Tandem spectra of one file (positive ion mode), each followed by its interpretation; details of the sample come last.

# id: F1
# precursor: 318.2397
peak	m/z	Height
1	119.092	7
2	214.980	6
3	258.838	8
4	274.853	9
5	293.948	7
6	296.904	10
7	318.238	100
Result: Best ion formula, uncertain: C20H32NO2+. This scan alone may not settle the call. Retention time: 266 s.

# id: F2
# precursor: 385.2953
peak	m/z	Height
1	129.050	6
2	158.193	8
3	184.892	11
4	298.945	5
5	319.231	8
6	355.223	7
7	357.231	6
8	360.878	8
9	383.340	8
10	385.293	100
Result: Best ion formula, uncertain: C20H42NaO5+. Another ion of the same compound would help confirm this. Retention time: 295 s.

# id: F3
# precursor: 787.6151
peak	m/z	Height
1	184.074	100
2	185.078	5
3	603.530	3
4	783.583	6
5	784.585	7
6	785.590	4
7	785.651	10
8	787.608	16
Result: Probably SM 38:4;O3, C43H81N2O7P, as [M+NH4]+. What was isolated is the M+1 isotope of that ion. Retention time: 337 s.

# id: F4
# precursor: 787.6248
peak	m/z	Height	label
1	125.002	3
2	184.075	100	C12H10NO+
3	185.077	6
4	785.650	6
Result: Best ion formula, uncertain: C44H88N2O7P+. Retention time: 371 s.

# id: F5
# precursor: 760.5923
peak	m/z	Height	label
1	90.978	7
2	184.073	100
3	185.075	9
4	216.924	6
5	218.920	5
6	321.287	5
7	335.295	5	C22H39O2+
8	354.895	6
9	702.982	5
10	760.586	25	C42H83NO8P+ precursor
Result: Probably PC 34:1, C42H82NO8P, as [M+H]+. This scan alone may not settle the call. Retention time: 444 s.

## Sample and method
Mass spectrometer: maXis
Run details: run type: blank
Project: DrugMetabolism
